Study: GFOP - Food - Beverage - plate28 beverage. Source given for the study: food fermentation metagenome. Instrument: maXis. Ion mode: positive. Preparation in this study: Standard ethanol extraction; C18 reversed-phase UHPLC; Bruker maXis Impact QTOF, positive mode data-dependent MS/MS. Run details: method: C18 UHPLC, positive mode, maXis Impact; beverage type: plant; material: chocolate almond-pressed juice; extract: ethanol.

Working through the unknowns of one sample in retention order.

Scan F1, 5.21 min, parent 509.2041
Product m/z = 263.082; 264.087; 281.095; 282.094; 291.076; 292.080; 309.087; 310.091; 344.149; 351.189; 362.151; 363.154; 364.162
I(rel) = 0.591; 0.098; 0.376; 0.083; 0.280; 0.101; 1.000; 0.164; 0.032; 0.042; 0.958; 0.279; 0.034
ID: Ion C26H29N4O7+, likely [M+H]+ of C26H28N4O7; structure open. (p = 0.82).
Peaks: 263.082 = C16H11N2O2+; 281.095 = C19H11N3+•; 291.076 = C17H11N2O3+; 309.087 = C17H13N2O4+; 362.151 = C21H20N3O3+
Ranked candidates for C26H28N4O7 [M+H]+: CC(C)C(NC(=O)CN1C(=O)c2ccccc2N2C(=O)c3ccccc3C12)C(=O)NC(C(=O)O)C(C)O (in silico) (0.11); CC(C)C(NC(=O)c1cc2c([nH]c3ccccc32)c(-c2ccc(CO)o2)n1)C(=O)NC(C(=O)O)C(C)O (in silico) (0.03); something else (0.86)

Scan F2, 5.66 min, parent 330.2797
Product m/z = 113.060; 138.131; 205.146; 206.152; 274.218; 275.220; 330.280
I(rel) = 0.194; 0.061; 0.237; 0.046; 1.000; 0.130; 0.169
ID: Mass differences fit C4H8 to 274.218. Candidate ion formulas, none certain: C22H36NO+ (score 0.19, explains 34%). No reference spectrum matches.

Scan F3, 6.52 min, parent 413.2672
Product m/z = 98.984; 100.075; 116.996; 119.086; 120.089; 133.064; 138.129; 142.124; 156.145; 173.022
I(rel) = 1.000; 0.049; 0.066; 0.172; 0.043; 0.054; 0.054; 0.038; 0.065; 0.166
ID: Small ions: 119.086 C9H11+. Candidate ion formulas, none certain: C19H42O7P+ (score 0.32, explains 53%); C24H38NaO4+ (score 0.24, explains 61%). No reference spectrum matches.
